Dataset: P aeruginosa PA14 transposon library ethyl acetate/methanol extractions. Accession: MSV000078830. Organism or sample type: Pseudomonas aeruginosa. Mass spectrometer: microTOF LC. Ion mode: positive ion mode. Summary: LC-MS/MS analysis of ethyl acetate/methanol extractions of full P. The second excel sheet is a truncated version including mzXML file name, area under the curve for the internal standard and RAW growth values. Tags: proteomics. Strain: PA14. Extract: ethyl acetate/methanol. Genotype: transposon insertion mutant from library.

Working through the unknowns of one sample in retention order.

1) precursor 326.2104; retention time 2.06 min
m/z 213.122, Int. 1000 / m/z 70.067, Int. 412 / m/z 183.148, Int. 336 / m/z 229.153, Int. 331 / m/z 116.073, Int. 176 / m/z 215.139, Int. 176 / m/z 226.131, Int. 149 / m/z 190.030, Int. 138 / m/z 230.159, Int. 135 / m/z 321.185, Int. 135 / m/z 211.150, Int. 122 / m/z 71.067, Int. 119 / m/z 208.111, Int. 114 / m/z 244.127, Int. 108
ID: Tentative composition C16H28N3O4+.
Fragment ions: 70.067 = C4H8N+; 183.148 = C10H19N2O+; 208.111 = C15H14N+; 213.122 = C10H17N2O3+; 215.139 = C10H19N2O3+; 229.153 = C11H21N2O3+ (loss of C5H7NO); 244.127 = C10H18N3O4+ (loss of C6H10)
Possible structures for C16H27N3O4 [M+H]+ (probability): Ile-Pro-Pro, CCC(C)C(N)C(=O)N1CCCC1C(=O)N1CCCC1C(=O)O 32%; Leu-Pro-Pro, CC(C)CC(N)C(=O)N1CCCC1C(=O)N1CCCC1C(=O)O 17%; none of these 51%

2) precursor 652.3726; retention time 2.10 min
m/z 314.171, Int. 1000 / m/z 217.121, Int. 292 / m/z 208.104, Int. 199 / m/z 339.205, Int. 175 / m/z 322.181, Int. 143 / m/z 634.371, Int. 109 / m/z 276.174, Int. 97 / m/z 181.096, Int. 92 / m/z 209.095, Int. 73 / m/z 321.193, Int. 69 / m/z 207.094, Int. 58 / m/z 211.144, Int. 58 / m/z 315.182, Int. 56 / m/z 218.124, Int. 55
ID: C30H50N7O9+; most likely C30H49N7O9 as [M+H]+. No structure assigned. Likely class: Polypeptides. A better scan would help confirm this.
Fragment ions: 207.094 = C14H11N2+; 208.104 = C5H14N5O4+; 211.144 = C11H19N2O2+; 276.174 = C20H22N+
Possible structures for C30H49N7O9 [M+H]+ (probability): CC(C)CC(NC(=O)C1CCCN1C(=O)C(N)CCC(N)=O)C(=O)N1CCCC1C(=O)N1CCCC1C(=O)NC(C(=O)O)C(C)O (in silico) 11%; none of these 89%

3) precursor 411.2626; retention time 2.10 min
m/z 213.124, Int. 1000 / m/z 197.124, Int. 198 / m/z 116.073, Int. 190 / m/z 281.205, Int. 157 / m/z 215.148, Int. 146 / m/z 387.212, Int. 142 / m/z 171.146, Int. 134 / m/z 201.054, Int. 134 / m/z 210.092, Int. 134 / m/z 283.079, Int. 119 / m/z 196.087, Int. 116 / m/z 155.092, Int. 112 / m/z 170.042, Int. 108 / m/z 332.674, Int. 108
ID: [M+H]+ of C20H34N4O5; a weak lead is CC(C)C(N)C(=O)NC(C(=O)N1CCCC1C(=O)N1CCCC1C(=O)O)C(C)C or something close to it. A better scan would help confirm this.
Fragment ions: 155.092 = C6H11N4O+; 196.087 = C12H10N3+; 197.124 = C5H17N4O4+; 201.054 = C12H9O3+; 210.092 = C14H12NO+; 213.124 = C10H17N2O3+; 215.148 = C9H19N4O2+; 281.205 = C12H29N2O5+
Possible structures for C20H34N4O5 [M+H]+ (probability): CC(C)C(N)C(=O)NC(C(=O)N1CCCC1C(=O)N1CCCC1C(=O)O)C(C)C 61%; none of these 39%

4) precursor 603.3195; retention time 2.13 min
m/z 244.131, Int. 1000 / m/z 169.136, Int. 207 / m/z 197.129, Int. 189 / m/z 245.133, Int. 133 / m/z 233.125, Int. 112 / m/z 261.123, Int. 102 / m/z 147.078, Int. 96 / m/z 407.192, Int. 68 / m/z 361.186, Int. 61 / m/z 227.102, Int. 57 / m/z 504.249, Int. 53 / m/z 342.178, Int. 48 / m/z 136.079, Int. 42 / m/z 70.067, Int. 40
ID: Likely CC(C)C(N)C(=O)N1CCCC1C(=O)NC(Cc1ccc(O)cc1)C(=O)N1CCCC1C(=O)NC(CCC(N)=O)C(=O)O or a close isomer (C29H42N6O8, [M+H]+). Likely class: Polypeptides.
Fragment ions: 147.078 = C5H11N2O3+; 197.129 = C10H17N2O2+; 233.125 = C8H17N4O4+; 261.123 = C14H17N2O3+; 504.249 = C24H34N5O7+ (loss of C5H9NO)
Possible structures for C29H42N6O8 [M+H]+ (probability): CC(C)C(N)C(=O)N1CCCC1C(=O)NC(Cc1ccc(O)cc1)C(=O)N1CCCC1C(=O)NC(CCC(N)=O)C(=O)O 76%; none of these 24%

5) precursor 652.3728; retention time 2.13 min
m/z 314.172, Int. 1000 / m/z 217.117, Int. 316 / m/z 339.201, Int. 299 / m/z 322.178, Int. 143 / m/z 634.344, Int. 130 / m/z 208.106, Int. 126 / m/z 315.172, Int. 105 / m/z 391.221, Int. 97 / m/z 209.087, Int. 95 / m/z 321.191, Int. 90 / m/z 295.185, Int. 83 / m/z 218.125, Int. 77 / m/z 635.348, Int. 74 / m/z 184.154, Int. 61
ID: C30H50N7O9+; most likely C30H49N7O9 as [M+H]+. No structure assigned. Likely class: Polypeptides. A better scan would help confirm this.
Fragment ions: 184.154 = C8H18N5+; 218.125 = C7H16N5O3+
Possible structures for C30H49N7O9 [M+H]+ (probability): CC(C)CC(NC(=O)C1CCCN1C(=O)C(N)CCC(N)=O)C(=O)N1CCCC1C(=O)N1CCCC1C(=O)NC(C(=O)O)C(C)O (in silico) 11%; none of these 89%

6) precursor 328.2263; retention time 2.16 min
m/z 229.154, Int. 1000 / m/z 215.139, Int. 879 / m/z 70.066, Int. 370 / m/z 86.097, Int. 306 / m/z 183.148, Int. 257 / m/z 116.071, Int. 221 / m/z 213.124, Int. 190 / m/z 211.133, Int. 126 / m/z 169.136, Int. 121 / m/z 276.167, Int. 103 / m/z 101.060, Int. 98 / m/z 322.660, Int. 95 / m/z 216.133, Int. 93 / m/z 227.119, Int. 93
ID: Tentative composition C16H30N3O4+.
Fragment ions: 70.066 = C4H8N+; 86.097 = C5H12N+; 101.060 = C5H9O2+; 116.071 = C5H10NO2+; 183.148 = C10H19N2O+; 211.133 = C12H19O3+; 213.124 = C10H17N2O3+; 215.139 = C10H19N2O3+; 216.133 = C9H18N3O3+; 229.154 = C11H21N2O3+ (loss of C5H9NO)
Possible structures for C16H29N3O4 [M+H]+ (probability): CCC(C)C(NC(=O)C1CCCN1C(=O)C(N)C(C)C)C(=O)O 15%; Ile-Pro-Val, CCC(C)C(N)C(=O)N1CCCC1C(=O)NC(C(=O)O)C(C)C 13%; Diprotin B, CC(C)CC(NC(=O)C1CCCN1C(=O)C(N)C(C)C)C(=O)O 8%; none of these 64%

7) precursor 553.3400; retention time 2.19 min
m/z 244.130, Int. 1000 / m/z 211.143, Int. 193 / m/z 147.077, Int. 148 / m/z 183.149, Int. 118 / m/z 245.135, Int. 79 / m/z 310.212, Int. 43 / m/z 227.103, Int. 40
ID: [M+H]+ of C26H44N6O7; a weak lead is CC(C)CC(N)C(=O)N1CCCC1C(=O)NC(C(=O)N1CCCC1C(=O)NC(CCC(N)=O)C(=O)O)C(C)C or something close to it.
Fragment ions: 147.077 = C5H11N2O3+; 183.149 = C10H19N2O+; 211.143 = C11H19N2O2+; 310.212 = C16H28N3O3+
Possible structures for C26H44N6O7 [M+H]+ (probability): CC(C)CC(N)C(=O)N1CCCC1C(=O)NC(C(=O)N1CCCC1C(=O)NC(CCC(N)=O)C(=O)O)C(C)C 54%; CCC(C)C(N)C(=O)N1CCCC1C(=O)NC(C(=O)N1CCCC1C(=O)NC(CCC(N)=O)C(=O)O)C(C)C (in silico) 7%; none of these 39%

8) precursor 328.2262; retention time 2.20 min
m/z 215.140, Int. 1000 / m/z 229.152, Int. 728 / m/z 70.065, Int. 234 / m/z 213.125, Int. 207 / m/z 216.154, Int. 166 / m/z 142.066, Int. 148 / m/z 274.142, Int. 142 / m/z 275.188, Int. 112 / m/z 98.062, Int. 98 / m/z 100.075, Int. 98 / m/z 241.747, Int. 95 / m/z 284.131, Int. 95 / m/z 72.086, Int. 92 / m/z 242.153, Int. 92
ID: Tentative composition C16H30N3O4+.
Fragment ions: 70.065 = C4H8N+; 100.075 = C5H10NO+; 142.066 = C10H8N+; 215.140 = C10H19N2O3+
Possible structures for C16H29N3O4 [M+H]+ (probability): Ile-Pro-Val, CCC(C)C(N)C(=O)N1CCCC1C(=O)NC(C(=O)O)C(C)C 22%; CCC(C)C(NC(=O)C1CCCN1C(=O)C(N)C(C)C)C(=O)O 9%; Diprotin B, CC(C)CC(NC(=O)C1CCCN1C(=O)C(N)C(C)C)C(=O)O 7%; none of these 62%

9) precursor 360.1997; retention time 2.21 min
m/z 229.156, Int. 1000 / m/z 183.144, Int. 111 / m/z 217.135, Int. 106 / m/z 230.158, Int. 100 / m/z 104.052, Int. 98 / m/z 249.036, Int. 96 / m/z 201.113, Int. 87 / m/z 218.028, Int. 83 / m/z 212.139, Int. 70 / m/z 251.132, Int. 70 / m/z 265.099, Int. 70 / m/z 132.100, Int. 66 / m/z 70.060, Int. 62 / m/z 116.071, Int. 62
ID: Tentative composition C16H30N3O4S+. A better scan would help confirm this.
Fragment ions: 104.052 = C4H10NS+; 116.071 = C5H10NO2+; 132.100 = C6H14NO2+; 201.113 = C10H17O4+; 212.139 = C10H18N3O2+; 229.156 = C11H21N2O3+; 251.132 = C11H23O4S+; 265.099 = C13H17N2O2S+ (loss of C3H13NO2)
Possible structures for C16H29N3O4S [M+H]+ (probability): Met-Pro-Ile, CCC(C)C(NC(=O)C1CCCN1C(=O)C(N)CCSC)C(=O)O 22%; Met-Pro-Leu, CSCCC(N)C(=O)N1CCCC1C(=O)NC(CC(C)C)C(=O)O 9%; CSCCC(N)C(=O)N1CCC(C(=O)NC(C(=O)O)C(C)C)CC1 3%; none of these 66%

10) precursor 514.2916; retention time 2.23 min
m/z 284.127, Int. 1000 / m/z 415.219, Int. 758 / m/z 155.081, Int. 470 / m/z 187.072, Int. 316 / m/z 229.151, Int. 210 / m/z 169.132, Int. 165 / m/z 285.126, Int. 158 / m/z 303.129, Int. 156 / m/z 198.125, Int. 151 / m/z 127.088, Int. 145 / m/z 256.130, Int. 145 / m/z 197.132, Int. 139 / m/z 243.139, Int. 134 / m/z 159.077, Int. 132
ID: C23H40N5O8+; most likely C23H39N5O8 as [M+H]+. No structure assigned. A better scan would help confirm this.
Fragment ions: 127.088 = C6H11N2O+; 155.081 = C7H11N2O2+; 159.077 = C6H11N2O3+; 187.072 = C7H11N2O4+; 197.132 = C15H17+; 243.139 = C16H19O2+; 256.130 = C11H18N3O4+; 284.127 = C12H18N3O5+; 285.126 = C9H21N2O8+; 303.129 = C11H19N4O6+; 415.219 = C18H31N4O7+ (loss of C5H9NO)

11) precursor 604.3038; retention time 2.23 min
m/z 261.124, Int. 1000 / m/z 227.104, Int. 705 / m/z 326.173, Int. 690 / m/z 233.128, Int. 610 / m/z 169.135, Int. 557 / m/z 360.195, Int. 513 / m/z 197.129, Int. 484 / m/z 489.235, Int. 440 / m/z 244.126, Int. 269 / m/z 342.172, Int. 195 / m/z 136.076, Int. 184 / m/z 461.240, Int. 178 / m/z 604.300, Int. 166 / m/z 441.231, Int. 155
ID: [M+H]+ of C29H41N5O9; a weak lead is beta-casochemotide-1, CC(C)C(NC(=O)C1CCCN1C(=O)C(N)Cc1ccc(O)cc1)C(=O)NC(CCC(=O)O)C(=O)N1CCCC1C(=O)O or something close to it. Likely class: Polypeptides. A better scan would help confirm this.
Fragment ions: 136.076 = C8H10NO+; 169.135 = C9H17N2O+; 197.129 = C10H17N2O2+; 227.104 = C10H15N2O4+; 233.128 = C13H17N2O2+; 244.126 = C5H18N5O6+; 261.124 = C14H17N2O3+; 489.235 = C24H33N4O7+; 604.300 = C29H42N5O9+ (precursor)
Possible structures for C29H41N5O9 [M+H]+ (probability): beta-casochemotide-1, CC(C)C(NC(=O)C1CCCN1C(=O)C(N)Cc1ccc(O)cc1)C(=O)NC(CCC(=O)O)C(=O)N1CCCC1C(=O)O 37%; none of these 63%

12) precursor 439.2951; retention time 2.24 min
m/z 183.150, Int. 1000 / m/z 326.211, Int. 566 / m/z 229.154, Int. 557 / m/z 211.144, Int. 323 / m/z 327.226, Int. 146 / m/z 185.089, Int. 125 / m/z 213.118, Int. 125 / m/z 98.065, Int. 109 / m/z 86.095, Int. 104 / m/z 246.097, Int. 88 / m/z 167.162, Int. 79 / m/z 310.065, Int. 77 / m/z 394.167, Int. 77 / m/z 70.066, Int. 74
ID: Tentative composition C22H39N4O5+.
Fragment ions: 70.066 = C4H8N+; 86.095 = C5H12N+; 183.150 = C10H19N2O+; 211.144 = C11H19N2O2+; 213.118 = C5H17N4O5+; 229.154 = C11H21N2O3+; 326.211 = C21H28NO2+; 327.226 = C17H31N2O4+

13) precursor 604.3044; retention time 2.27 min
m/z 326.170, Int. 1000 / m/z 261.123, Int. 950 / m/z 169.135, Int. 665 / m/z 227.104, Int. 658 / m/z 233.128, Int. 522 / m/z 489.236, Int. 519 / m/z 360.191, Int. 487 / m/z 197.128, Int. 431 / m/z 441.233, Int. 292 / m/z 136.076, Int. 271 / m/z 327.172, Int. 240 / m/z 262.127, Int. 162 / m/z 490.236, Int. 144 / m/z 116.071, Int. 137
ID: C29H42N5O9+; most likely C29H41N5O9 as [M+H]+. No structure assigned. Likely class: Polypeptides. A better scan would help confirm this.
Fragment ions: 116.071 = C5H10NO2+; 136.076 = C8H10NO+; 169.135 = C9H17N2O+; 197.128 = C10H17N2O2+; 227.104 = C10H15N2O4+; 233.128 = C13H17N2O2+; 261.123 = C14H17N2O3+; 489.236 = C24H33N4O7+; 490.236 = C28H32N3O5+
Possible structures for C29H41N5O9 [M+H]+ (probability): beta-casochemotide-1, CC(C)C(NC(=O)C1CCCN1C(=O)C(N)Cc1ccc(O)cc1)C(=O)NC(CCC(=O)O)C(=O)N1CCCC1C(=O)O 37%; none of these 63%

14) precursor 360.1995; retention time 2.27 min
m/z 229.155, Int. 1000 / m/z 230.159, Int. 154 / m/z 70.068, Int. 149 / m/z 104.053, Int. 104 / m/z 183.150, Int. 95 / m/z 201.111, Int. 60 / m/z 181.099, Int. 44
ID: Tentative composition C16H30N3O4S+. A better scan would help confirm this.
Fragment ions: 104.053 = C4H10NS+; 183.150 = C10H19N2O+; 229.155 = C11H21N2O3+
Possible structures for C16H29N3O4S [M+H]+ (probability): Met-Pro-Ile, CCC(C)C(NC(=O)C1CCCN1C(=O)C(N)CCSC)C(=O)O 18%; Met-Pro-Leu, CSCCC(N)C(=O)N1CCCC1C(=O)NC(CC(C)C)C(=O)O 7%; none of these 75%

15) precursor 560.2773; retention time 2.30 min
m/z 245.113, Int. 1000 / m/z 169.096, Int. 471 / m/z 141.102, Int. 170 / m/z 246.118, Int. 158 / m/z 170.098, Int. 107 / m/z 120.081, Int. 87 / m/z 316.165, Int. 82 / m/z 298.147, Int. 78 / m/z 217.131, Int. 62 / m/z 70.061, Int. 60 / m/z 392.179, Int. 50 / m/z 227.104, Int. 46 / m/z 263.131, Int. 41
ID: Likely CC(N)C(=O)N1CCCC1C(=O)NC(Cc1ccccc1)C(=O)N1CCCC1C(=O)NC(CCC(=O)O)C(=O)O or a close isomer (C27H37N5O8, [M+H]+). Likely class: Polypeptides.
Fragment ions: 120.081 = C8H10N+; 141.102 = C7H13N2O+; 169.096 = C8H13N2O2+; 245.113 = C10H17N2O5+; 263.131 = C16H15N4+; 316.165 = C17H22N3O3+
Possible structures for C27H37N5O8 [M+H]+ (probability): CC(N)C(=O)N1CCCC1C(=O)NC(Cc1ccccc1)C(=O)N1CCCC1C(=O)NC(CCC(=O)O)C(=O)O 75%; none of these 25%
